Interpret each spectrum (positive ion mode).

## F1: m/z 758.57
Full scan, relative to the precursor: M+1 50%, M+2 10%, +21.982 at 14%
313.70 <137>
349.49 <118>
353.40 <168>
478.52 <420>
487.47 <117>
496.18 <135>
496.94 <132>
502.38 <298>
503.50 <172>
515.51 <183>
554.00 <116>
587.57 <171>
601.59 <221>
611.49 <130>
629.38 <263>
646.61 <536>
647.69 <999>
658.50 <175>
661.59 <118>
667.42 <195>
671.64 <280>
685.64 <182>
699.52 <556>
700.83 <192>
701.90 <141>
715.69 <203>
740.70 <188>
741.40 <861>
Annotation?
Ion formula probably C42H81NO8P+. This spectrum alone may not be enough to confirm it. Observed at 52.2 min. Collision energy 35.

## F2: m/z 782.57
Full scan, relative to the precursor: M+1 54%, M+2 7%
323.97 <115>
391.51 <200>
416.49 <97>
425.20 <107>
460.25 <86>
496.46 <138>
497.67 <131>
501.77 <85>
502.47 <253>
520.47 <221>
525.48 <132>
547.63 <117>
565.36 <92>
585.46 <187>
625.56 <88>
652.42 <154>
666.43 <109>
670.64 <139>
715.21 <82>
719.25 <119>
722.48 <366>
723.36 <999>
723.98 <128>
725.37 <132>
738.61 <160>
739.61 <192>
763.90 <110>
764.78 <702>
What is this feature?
Ion formula probably C44H81NO8P+. This spectrum alone may not be enough to confirm it. Observed at 52.2 min. Collision energy 35.

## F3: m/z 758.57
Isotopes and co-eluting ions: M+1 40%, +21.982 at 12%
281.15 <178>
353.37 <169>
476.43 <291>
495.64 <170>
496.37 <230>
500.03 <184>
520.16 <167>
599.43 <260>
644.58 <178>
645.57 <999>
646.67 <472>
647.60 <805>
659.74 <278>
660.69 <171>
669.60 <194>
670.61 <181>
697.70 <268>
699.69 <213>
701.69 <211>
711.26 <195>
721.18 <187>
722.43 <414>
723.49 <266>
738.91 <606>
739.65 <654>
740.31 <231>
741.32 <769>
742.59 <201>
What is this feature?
Ion formula probably C42H81NO8P+. This spectrum alone may not be enough to confirm it. Observed at 52.2 min. Collision energy 35.

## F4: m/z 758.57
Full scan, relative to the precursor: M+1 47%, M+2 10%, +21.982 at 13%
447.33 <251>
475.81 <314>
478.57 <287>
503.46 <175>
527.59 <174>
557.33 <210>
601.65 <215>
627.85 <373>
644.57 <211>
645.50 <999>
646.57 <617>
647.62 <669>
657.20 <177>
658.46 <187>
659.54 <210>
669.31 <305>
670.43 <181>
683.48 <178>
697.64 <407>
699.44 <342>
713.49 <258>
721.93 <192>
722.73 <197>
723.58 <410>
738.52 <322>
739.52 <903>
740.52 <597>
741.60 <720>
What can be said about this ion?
Ion formula probably C42H81NO8P+. This spectrum alone may not be enough to confirm it. Observed at 52.3 min. Collision energy 35.

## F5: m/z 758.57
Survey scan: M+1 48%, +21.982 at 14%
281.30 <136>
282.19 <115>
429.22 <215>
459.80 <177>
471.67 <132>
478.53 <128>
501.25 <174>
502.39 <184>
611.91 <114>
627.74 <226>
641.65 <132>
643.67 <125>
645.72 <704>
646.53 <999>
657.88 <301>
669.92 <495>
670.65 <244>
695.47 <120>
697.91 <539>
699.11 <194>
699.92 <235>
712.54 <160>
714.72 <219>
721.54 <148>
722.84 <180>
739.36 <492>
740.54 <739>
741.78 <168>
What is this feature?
Ion formula probably C42H81NO8P+. This spectrum alone may not be enough to confirm it. Observed at 52.5 min. Collision energy 35.

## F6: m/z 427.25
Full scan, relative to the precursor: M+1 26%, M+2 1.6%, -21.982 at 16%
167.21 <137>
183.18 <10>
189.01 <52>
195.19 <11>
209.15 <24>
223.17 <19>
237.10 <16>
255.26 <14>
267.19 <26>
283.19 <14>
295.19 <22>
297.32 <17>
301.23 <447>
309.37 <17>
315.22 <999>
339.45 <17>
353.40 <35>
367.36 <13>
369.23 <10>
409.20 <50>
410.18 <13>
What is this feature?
Ion formula probably C24H36NaO5+. This spectrum alone may not be enough to confirm it. Estimated probability 0.62. Observed at 52.5 min. Collision energy 35.
Ranked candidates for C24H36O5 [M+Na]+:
- CCCCC(CC)COC(=O)c1ccccc1C(=O)OCC(CC)CCC(C)=O (in silico), p=0.07
- 2-O-octanoyl 1-O-octyl benzene-1,2-dicarboxylate, CCCCCCCCOC(=O)c1ccccc1C(=O)OC(=O)CCCCCCC, p=0.06
- not listed, p=0.87

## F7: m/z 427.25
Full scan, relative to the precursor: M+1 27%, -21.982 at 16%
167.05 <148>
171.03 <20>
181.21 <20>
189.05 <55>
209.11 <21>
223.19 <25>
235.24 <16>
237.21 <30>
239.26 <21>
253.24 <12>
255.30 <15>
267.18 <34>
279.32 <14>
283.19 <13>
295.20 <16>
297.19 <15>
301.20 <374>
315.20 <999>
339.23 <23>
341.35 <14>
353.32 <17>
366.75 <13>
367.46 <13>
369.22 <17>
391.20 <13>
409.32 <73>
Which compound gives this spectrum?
Ion formula probably C24H36NaO5+. This spectrum alone may not be enough to confirm it. Observed at 52.5 min. Collision energy 35.

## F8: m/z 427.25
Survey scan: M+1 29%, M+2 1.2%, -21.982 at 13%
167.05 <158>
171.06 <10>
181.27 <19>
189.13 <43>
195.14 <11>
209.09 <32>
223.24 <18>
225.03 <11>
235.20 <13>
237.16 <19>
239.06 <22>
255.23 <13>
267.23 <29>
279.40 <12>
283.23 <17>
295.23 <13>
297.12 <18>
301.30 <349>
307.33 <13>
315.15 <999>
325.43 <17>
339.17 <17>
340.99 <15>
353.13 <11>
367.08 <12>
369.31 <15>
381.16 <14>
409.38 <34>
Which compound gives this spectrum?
Ion formula probably C24H36NaO5+. This spectrum alone may not be enough to confirm it. Observed at 52.7 min. Collision energy 35.

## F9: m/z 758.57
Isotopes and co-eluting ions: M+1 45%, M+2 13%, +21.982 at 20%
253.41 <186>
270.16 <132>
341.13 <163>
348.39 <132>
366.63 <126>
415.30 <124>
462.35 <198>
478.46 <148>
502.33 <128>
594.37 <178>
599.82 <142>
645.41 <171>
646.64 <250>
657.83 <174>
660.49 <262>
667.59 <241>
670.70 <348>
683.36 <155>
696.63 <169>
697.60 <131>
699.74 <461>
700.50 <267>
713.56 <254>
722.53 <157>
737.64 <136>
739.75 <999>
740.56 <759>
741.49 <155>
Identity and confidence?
Ion formula probably C42H81NO8P+. This spectrum alone may not be enough to confirm it. Observed at 52.9 min. Collision energy 35.

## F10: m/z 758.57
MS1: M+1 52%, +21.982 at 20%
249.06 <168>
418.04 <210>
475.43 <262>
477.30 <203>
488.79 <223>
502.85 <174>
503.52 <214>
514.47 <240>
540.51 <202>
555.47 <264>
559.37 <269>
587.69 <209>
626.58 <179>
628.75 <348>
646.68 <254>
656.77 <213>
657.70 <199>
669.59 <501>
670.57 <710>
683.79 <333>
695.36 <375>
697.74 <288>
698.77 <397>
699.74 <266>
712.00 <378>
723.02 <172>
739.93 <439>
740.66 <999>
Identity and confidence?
Ion formula probably C42H81NO8P+. This spectrum alone may not be enough to confirm it. Observed at 52.9 min. Collision energy 35.

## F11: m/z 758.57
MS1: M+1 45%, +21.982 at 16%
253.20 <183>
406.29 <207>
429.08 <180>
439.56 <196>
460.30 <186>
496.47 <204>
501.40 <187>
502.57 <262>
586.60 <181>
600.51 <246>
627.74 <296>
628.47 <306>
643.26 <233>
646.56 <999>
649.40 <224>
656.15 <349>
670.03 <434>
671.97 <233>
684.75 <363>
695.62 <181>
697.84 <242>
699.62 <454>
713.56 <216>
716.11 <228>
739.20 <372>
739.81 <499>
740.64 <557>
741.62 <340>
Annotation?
Ion formula probably C42H81NO8P+. This spectrum alone may not be enough to confirm it. Observed at 53.0 min. Collision energy 35.

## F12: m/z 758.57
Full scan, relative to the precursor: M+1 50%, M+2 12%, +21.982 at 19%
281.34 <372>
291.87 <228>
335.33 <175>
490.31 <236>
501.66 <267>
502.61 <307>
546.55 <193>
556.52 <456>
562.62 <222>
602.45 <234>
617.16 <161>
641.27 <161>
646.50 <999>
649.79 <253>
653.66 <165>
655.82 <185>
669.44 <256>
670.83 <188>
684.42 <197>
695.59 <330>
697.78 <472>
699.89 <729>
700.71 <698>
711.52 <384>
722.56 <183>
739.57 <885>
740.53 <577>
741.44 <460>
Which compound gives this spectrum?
Ion formula probably C42H81NO8P+. This spectrum alone may not be enough to confirm it. Observed at 53.1 min. Collision energy 35.

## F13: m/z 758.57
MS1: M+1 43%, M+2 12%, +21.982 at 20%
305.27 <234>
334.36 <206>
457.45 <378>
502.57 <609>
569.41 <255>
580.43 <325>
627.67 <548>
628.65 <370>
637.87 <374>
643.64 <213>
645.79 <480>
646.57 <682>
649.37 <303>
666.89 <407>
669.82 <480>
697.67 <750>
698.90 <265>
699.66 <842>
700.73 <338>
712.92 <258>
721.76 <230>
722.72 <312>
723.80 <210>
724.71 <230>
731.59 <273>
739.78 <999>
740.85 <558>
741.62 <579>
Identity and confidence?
Ion formula probably C42H81NO8P+. This spectrum alone may not be enough to confirm it. Observed at 53.2 min. Collision energy 35.

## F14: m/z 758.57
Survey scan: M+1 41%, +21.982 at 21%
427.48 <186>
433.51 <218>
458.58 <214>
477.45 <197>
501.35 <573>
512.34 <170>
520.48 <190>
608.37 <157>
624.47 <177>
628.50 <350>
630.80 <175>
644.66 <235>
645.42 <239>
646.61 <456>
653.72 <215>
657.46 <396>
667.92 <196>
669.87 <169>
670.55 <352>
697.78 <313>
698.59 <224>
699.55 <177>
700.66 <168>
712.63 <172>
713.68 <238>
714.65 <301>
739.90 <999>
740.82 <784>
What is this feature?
Ion formula probably C42H81NO8P+. This spectrum alone may not be enough to confirm it. Observed at 53.5 min. Collision energy 35.

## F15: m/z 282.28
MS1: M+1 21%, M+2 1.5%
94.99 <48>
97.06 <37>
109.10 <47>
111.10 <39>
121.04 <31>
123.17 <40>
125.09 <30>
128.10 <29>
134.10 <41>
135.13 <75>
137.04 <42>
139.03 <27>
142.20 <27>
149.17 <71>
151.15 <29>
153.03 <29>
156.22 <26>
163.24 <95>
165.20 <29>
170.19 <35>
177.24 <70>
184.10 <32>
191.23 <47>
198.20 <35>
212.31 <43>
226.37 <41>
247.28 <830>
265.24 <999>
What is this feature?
Ion formula probably C18H36NO+. This spectrum alone may not be enough to confirm it. Observed at 55.1 min. Collision energy 35.

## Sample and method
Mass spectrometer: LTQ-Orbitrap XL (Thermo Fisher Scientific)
Run details: blank injection
Dataset: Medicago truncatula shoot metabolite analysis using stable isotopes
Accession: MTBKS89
